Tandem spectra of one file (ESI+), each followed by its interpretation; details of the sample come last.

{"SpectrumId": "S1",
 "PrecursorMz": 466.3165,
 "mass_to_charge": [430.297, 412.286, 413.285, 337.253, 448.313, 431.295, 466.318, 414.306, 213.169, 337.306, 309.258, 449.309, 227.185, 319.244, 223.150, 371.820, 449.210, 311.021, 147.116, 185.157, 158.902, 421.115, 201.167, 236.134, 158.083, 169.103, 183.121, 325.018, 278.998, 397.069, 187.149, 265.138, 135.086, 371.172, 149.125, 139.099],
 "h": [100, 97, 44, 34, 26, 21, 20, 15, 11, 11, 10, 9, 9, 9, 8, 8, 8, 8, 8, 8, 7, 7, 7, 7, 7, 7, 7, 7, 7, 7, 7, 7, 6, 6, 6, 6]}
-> [M+H]+ of C26H43NO6; best candidate, uncertain: glycocholic acid, CC(CCC(=O)NCC(=O)O)C1CCC2C3C(O)CC4CC(O)CCC4(C)C3CC(O)C12C. Class: Steroids and steroid derivatives. Estimated probability 0.67. Retention time: 3.0 min.
Peak assignments: m/z 147.116 C11H15+ | m/z 158.083 C7H12NO3+ | m/z 187.149 C14H19+ | m/z 223.150 C17H19+ | m/z 309.258 C23H33+ | m/z 337.253 C24H33O+ | m/z 337.306 C22H41O2+ | m/z 412.286 C26H38NO3+ loss of 3 H2O | m/z 413.285 C23H41O6+ loss of C3H3N | m/z 430.297 C26H40NO4+ loss of 2 H2O | m/z 466.318 C26H44NO6+ precursor
Ranked candidates for C26H43NO6 [M+H]+: glycocholic acid, CC(CCC(=O)NCC(=O)O)C1CCC2C3C(O)CC4CC(O)CCC4(C)C3CC(O)C12C, p=67% | CC(CCC(=O)NCC(=O)O)C1CCC2C3(O)CCC4CC(O)CCC4(C)C3CC(O)C12C, p=4% | something else, p=29%

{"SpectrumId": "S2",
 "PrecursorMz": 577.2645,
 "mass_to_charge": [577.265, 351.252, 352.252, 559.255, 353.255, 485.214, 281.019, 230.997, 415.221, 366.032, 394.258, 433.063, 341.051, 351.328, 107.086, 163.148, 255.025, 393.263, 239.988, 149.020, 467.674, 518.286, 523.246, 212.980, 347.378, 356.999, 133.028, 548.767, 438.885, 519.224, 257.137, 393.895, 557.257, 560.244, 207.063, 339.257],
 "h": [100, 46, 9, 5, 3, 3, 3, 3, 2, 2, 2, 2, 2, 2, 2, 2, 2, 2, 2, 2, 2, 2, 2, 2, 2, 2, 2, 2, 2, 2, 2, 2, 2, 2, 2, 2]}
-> A weak lead: SQMG 16:1, C25H46O11S, [M+Na]+. This ion alone may not settle the call. Estimated probability 0.50. Retention time: 4.5 min.
Peak assignments: m/z 107.086 C8H11+ | m/z 149.020 C6H6NaO3+ | m/z 351.328 C23H43O2+ | m/z 415.221 C17H35O11+ | m/z 485.214 C22H38NaO8S+ loss of C3H8O3 | m/z 559.255 C25H44NaO10S+ loss of H2O | m/z 577.265 C25H46NaO11S+ precursor

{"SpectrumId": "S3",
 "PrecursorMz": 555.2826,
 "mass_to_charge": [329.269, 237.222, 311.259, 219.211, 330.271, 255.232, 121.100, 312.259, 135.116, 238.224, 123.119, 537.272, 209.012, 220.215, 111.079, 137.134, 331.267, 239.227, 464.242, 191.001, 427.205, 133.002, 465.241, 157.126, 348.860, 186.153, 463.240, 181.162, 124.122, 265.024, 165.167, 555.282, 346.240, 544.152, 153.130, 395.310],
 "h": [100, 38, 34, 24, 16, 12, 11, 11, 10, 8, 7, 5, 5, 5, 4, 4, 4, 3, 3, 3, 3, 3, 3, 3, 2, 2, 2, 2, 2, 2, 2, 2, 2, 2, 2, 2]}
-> Likely formula C25H46O11S ([M+H]+, ion C25H47O11S+). Class: Glycerolipids. Estimated probability 0.85. Retention time: 4.6 min.
Peak assignments: m/z 111.079 C7H11O+ | m/z 121.100 C9H13+ | m/z 135.116 C10H15+ | m/z 209.012 C6H9O6S+ | m/z 219.211 C16H27+ | m/z 237.222 C16H29O+ | m/z 255.232 C16H31O2+ | m/z 311.259 C19H35O3+ | m/z 329.269 C19H37O4+ | m/z 537.272 C25H45O10S+ loss of H2O | m/z 555.282 C25H47O11S+ precursor
Ranked candidates for C25H46O11S [M+H]+: CCCCCCC=CCCCCCCCC(=O)OC(CO)COC1OC(CS(=O)(=O)O)C(O)C(O)C1O, p=8% | something else, p=92%

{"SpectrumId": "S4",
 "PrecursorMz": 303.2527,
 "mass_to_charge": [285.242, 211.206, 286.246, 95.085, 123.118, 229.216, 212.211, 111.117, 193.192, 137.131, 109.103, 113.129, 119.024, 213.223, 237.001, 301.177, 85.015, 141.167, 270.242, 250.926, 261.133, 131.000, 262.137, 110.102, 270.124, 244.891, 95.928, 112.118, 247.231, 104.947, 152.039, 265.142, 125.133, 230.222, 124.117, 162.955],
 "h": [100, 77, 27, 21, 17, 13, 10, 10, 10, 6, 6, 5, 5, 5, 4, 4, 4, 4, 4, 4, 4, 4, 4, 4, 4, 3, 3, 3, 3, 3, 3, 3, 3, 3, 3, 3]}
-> Probably MG 14:0, C17H34O4, as [M+H]+. Estimated probability 0.88. Retention time: 5.1 min.
Peak assignments: m/z 95.085 C7H11+ | m/z 109.103 C8H13+ | m/z 111.117 C8H15+ | m/z 123.118 C9H15+ | m/z 137.131 C10H17+ | m/z 211.206 C14H27O+ loss of C3H8O3 | m/z 213.223 C14H29O+ loss of C3H6O3 | m/z 229.216 C14H29O2+ loss of C3H6O2 | m/z 285.242 C17H33O3+ loss of H2O

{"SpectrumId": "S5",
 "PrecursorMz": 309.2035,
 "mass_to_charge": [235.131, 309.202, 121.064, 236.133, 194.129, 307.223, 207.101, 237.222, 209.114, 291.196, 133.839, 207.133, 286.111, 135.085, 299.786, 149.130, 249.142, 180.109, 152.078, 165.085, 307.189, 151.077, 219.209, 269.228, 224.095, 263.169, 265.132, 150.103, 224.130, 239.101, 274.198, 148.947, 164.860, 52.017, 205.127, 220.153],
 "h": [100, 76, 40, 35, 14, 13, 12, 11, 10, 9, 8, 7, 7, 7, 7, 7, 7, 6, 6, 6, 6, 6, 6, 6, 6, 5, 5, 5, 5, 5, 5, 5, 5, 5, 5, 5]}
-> Likely formula C16H30O4 ([M+Na]+, ion C16H30NaO4+). A better scan would help confirm this. Estimated probability 0.78. Retention time: 5.4 min.
Peak assignments: m/z 151.077 C9H11O2+ | m/z 207.101 C10H16NaO3+ | m/z 207.133 C11H20NaO2+ | m/z 209.114 C10H18NaO3+ | m/z 235.131 C12H20NaO3+ loss of C4H10O | m/z 291.196 C16H28NaO3+ loss of H2O | m/z 309.202 C16H30NaO4+ precursor

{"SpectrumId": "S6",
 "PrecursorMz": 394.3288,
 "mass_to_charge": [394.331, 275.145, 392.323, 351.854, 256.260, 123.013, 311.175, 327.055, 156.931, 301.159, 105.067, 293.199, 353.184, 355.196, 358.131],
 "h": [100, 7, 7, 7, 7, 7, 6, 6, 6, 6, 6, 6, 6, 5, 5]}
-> Ion formula probably C22H45NNaO3+. This ion alone may not settle the call. Retention time: 6.3 min.

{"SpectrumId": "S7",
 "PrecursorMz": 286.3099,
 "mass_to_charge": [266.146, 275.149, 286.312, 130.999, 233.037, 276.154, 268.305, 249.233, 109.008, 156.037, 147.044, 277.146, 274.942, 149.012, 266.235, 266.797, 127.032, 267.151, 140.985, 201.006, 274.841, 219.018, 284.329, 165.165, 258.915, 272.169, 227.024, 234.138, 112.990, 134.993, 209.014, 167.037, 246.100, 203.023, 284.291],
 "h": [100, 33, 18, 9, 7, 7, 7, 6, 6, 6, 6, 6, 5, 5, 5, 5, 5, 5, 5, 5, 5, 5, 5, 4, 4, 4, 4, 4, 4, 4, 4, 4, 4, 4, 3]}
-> Ion formula probably C18H40NO+. A better scan would help confirm this. Much of the strong signal is not assigned to this ion. Retention time: 6.5 min.

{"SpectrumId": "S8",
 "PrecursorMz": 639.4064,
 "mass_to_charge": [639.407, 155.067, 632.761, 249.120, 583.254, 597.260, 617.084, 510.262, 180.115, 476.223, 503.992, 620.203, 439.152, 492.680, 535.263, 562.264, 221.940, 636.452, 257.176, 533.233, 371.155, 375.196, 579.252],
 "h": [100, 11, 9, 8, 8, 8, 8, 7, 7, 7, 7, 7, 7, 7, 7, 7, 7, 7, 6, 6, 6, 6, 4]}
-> Ion formula probably C33H60NaO10+. This ion alone may not settle the call. Retention time: 6.6 min.

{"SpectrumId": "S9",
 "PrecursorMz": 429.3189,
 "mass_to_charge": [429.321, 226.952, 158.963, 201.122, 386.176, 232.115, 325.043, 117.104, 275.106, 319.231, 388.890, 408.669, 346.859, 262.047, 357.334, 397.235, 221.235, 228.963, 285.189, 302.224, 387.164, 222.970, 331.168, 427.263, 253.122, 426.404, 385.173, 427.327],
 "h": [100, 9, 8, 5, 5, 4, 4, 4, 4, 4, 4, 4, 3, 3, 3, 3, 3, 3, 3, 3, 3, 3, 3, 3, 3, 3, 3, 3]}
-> Ion formula probably C22H46NaO6+. This ion alone may not settle the call. Retention time: 6.9 min.

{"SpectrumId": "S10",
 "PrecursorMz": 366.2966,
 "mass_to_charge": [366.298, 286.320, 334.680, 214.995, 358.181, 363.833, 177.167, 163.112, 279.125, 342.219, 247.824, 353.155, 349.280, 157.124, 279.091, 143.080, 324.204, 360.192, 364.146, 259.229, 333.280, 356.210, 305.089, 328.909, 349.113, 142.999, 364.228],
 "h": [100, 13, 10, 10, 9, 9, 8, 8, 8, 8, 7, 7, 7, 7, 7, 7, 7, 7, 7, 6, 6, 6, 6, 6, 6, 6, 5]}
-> Ion formula probably C20H41NNaO3+. This ion alone may not settle the call. Retention time: 7.1 min.

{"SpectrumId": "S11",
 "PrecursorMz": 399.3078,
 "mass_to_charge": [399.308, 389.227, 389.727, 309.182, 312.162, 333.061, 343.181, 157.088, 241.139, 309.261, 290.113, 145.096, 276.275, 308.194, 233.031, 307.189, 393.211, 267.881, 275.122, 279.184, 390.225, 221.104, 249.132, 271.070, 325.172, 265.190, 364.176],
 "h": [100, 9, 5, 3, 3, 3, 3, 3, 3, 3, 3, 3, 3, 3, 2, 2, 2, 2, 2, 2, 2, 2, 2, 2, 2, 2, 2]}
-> Ion formula probably C21H44NaO5+. This ion alone may not settle the call. Retention time: 7.6 min.

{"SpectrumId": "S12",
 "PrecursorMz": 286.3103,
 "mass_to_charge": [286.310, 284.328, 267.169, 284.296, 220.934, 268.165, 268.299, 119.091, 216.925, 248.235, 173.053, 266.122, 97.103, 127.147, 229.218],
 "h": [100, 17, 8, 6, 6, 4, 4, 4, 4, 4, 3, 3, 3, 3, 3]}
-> The ion is C18H40NO+. A better scan would help confirm this. Retention time: 7.8 min.

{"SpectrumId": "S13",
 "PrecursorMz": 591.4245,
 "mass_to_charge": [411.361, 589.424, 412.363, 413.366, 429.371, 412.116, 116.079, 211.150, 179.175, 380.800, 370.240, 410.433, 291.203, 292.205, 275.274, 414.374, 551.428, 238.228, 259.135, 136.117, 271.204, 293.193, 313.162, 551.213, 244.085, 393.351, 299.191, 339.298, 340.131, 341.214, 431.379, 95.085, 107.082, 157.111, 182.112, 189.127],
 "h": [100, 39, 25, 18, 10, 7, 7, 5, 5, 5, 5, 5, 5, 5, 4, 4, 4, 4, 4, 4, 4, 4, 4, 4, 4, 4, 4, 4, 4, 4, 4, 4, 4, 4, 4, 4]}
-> Ion formula probably C35H59O7+. Estimated probability 0.67. Retention time: 8.1 min.
Peak assignments: m/z 211.150 C16H19+ | m/z 259.135 C16H19O3+ | m/z 271.204 C19H27O+ | m/z 275.274 C20H35+ | m/z 393.351 C29H45+ | m/z 411.361 C29H47O+ | m/z 429.371 C29H49O2+
Ranked candidates for C35H58O7 [M+H]+: CCC(CCC(C)C1CCC2C3C(=O)C=C4CC(OC5OC(CO)C(O)C(O)C5O)CCC4(C)C3CCC12C)C(C)C, p=47% | something else, p=53%

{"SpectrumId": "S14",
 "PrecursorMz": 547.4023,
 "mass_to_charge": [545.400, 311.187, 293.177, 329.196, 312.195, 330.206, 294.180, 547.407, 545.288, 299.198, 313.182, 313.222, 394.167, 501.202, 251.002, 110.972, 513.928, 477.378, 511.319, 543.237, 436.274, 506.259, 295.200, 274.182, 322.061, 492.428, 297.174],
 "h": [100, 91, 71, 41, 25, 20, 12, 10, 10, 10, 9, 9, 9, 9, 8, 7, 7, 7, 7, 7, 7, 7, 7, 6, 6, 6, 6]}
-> Ion formula probably C33H55O6+. A better scan would help confirm this. Estimated probability 0.72. Retention time: 8.1 min.
Peak assignments: m/z 293.177 C17H25O4+ | m/z 299.198 C20H27O2+ | m/z 311.187 C17H27O5+ | m/z 329.196 C17H29O6+
Ranked candidates for C33H54O6 [M+H]+: Tris(2-ethylhexyl)trimellitate, CCCCC(CC)COC(=O)c1ccc(C(=O)OCC(CC)CCCC)c(C(=O)OCC(CC)CCCC)c1, p=14% | trioctyl benzene-1,2,4-tricarboxylate, CCCCCCCCOC(=O)c1ccc(C(=O)OCCCCCCCC)c(C(=O)OCCCCCCCC)c1, p=10% | CCCCCC(C)COC(=O)c1ccc(C(=O)OCCC(C)CCCC)c(C(=O)OCCCCC(C)CC)c1, p=4% | something else, p=72%

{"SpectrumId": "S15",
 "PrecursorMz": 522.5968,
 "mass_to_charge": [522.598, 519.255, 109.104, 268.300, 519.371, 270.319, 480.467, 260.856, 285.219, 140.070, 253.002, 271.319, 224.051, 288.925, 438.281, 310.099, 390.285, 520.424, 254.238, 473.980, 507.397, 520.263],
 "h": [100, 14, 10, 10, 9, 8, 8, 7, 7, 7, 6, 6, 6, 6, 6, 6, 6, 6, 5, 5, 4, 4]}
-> Ion formula probably C36H76N+. A better scan would help confirm this. Retention time: 8.6 min.

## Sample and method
Organism: Cyanobacteria
MS platform: maXis
Preparation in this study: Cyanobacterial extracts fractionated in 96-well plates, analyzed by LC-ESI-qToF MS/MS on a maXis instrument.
Method: LC-ESI-qToF MS/MS, maXis
Study: Cyanobacteria
Repository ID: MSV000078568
